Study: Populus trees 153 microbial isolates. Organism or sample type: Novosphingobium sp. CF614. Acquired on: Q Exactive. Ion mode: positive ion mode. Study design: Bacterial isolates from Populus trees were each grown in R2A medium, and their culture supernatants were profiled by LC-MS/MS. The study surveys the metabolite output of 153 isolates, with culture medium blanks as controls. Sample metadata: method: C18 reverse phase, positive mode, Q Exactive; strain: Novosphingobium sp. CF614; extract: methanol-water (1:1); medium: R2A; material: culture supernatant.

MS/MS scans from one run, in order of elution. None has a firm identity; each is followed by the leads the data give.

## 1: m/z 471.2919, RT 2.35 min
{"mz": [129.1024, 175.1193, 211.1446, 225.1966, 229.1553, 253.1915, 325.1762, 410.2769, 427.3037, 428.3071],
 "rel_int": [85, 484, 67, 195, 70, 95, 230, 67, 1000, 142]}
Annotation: Low-mass fragments fit 129.1024 C6H13N2O+.

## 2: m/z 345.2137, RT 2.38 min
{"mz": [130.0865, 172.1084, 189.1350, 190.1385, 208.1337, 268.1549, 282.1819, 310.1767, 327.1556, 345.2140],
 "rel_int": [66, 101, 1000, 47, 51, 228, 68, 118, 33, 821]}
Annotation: Ion formula probably C15H29N4O5+.
Fragment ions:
- 345.2140 = C15H29N4O5+ (precursor)
- 310.1767 = C15H24N3O4+
- 282.1819 = C14H24N3O3+
- 268.1549 = C14H22NO4+
- 208.1337 = C12H18NO2+
- 189.1350 = C7H17N4O2+
- 172.1084 = C7H14N3O2+
- 130.0865 = C6H12NO2+

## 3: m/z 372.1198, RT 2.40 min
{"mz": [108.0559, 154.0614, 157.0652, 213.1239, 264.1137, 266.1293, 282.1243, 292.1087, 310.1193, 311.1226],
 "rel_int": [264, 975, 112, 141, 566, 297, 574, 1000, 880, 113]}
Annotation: Likely formula C18H17N3O6 ([M+H]+, ion C18H18N3O6+).
Fragment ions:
- 310.1193 = C17H16N3O3+
- 292.1087 = C17H14N3O2+
- 282.1243 = C16H16N3O2+
- 266.1293 = C16H16N3O+
- 264.1137 = C16H14N3O+
- 157.0652 = C11H9O+
- 154.0614 = C6H8N3O2+
- 108.0559 = C5H6N3+

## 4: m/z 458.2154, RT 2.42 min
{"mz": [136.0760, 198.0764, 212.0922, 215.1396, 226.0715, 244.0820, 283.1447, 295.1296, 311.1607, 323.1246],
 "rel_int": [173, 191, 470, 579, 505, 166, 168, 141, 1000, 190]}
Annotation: Likely formula C20H31N3O9 ([M+H]+, ion C20H32N3O9+).
Fragment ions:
- 323.1246 = C15H19N2O6+
- 311.1607 = C15H23N2O5+
- 295.1296 = C14H19N2O5+
- 283.1447 = C17H19N2O2+
- 244.0820 = C10H14NO6+
- 226.0715 = C10H12NO5+
- 215.1396 = C10H19N2O3+
- 212.0922 = C10H14NO4+
- 198.0764 = C9H12NO4+
- 136.0760 = C8H10NO+

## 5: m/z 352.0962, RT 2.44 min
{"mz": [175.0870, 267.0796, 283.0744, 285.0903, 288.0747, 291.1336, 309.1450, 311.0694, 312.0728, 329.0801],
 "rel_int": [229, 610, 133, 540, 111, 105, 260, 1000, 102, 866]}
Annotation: No annotation.

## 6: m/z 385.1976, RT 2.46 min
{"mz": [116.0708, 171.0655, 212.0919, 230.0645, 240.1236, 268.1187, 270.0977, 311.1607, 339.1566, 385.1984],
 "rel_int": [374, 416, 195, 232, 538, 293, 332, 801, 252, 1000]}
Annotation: Ion formula probably C18H29N2O7+.
Fragment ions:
- 385.1984 = C18H29N2O7+ (precursor)
- 339.1566 = C16H23N2O6+
- 311.1607 = C15H23N2O5+
- 270.0977 = C12H16NO6+
- 268.1187 = C13H18NO5+
- 240.1236 = C12H18NO4+
- 212.0919 = C10H14NO4+
- 171.0655 = C8H11O4+
- 116.0708 = C5H10NO2+

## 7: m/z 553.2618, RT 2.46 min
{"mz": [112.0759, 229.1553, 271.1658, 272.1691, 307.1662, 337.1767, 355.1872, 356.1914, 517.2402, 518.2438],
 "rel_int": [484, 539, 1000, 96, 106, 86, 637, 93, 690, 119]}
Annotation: Losses from the precursor: 2 H2O to 517.2402, C12H20O10 to 229.1553. Low-mass fragments fit 112.0759 C6H10NO+.

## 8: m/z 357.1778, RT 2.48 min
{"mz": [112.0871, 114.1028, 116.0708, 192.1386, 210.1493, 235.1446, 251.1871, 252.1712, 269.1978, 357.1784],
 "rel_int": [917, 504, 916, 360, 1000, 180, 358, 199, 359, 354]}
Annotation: Low-mass fragments fit 116.0708 C5H10NO2+, 114.1028 C5H12N3+, 112.0871 C5H10N3+. Formula candidates: C15H25N4O6+ (97% of fragment height).

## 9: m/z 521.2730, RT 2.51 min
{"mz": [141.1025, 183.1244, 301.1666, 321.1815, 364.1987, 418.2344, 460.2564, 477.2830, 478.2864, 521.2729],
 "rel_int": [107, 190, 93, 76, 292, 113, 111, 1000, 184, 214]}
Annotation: Ion formula probably C24H37N6O7+.
Fragment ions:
- 521.2729 = C24H37N6O7+ (precursor)
- 477.2830 = C23H37N6O5+
- 460.2564 = C23H34N5O5+
- 418.2344 = C22H32N3O5+
- 364.1987 = C17H26N5O4+
- 321.1815 = C17H25N2O4+
- 301.1666 = C16H21N4O2+
- 183.1244 = C8H15N4O+
- 141.1025 = C7H13N2O+

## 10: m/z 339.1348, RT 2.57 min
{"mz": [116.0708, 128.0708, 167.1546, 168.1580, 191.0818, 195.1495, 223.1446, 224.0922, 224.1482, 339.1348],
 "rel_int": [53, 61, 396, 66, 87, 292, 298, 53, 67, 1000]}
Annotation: Ion formula probably C19H19N2O4+. This scan alone may not settle the call.

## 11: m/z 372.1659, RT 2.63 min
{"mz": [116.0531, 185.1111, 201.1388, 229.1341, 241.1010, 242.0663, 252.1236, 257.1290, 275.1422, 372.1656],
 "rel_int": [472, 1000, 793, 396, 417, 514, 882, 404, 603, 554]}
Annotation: Ion formula C17H26NO8+; adduct and structure open. This scan alone may not settle the call. Some main peaks are unassigned, so the spectrum may be mixed.

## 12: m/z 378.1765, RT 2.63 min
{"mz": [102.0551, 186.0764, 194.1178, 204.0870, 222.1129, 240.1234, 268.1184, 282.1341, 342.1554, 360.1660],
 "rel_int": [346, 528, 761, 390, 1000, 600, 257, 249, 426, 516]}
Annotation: Losses from the precursor: H2O to 360.1660, 2 H2O to 342.1554. Formula candidates: C16H28NO9+ (88% of fragment height). Under C16H28NO9+: fragment formulas: 360.1660 C16H26NO8+, 342.1554 C16H24NO7+, 282.1341 C14H20NO5+, 268.1184 C13H18NO5+, 240.1234 C12H18NO4+, 204.0870 C8H14NO5+, 194.1178 C11H16NO2+, 186.0764 C8H12NO4+, 102.0551 C4H8NO2+.

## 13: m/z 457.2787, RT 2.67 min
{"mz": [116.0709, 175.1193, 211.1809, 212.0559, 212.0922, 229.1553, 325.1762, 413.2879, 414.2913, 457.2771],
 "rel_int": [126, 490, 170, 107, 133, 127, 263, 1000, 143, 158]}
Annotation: Losses from the precursor: CO2 to 413.2879. Low-mass fragments fit 116.0709 C5H10NO2+.

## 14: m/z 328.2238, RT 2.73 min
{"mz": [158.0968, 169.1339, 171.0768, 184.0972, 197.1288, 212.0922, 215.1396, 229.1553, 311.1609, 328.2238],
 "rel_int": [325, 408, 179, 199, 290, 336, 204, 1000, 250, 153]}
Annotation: [M+H]+ of C16H29N3O4; a weak lead is CCC(C)C(NC(=O)C1CCCN1C(=O)C(N)C(C)C)C(=O)O or something close to it.
Fragment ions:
- 328.2238 = C16H30N3O4+ (precursor)
- 229.1553 = C11H21N2O3+
- 215.1396 = C10H19N2O3+
- 212.0922 = C10H14NO4+
- 197.1288 = C10H17N2O2+
- 184.0972 = C9H14NO3+
- 171.0768 = C7H11N2O3+
- 169.1339 = C9H17N2O+
- 158.0968 = C11H12N+

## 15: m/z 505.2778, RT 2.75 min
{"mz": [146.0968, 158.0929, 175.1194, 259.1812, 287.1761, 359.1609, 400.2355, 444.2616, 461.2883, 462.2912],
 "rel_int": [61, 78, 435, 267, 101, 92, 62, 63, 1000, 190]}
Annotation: Likely formula C24H36N6O6 ([M+H]+, ion C24H37N6O6+).
Fragment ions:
- 461.2883 = C23H37N6O4+
- 444.2616 = C23H34N5O4+
- 400.2355 = C21H30N5O3+
- 359.1609 = C19H23N2O5+
- 287.1761 = C17H23N2O2+
- 259.1812 = C16H23N2O+
- 175.1194 = C6H15N4O2+
- 158.0929 = C6H12N3O2+
- 146.0968 = C10H12N+
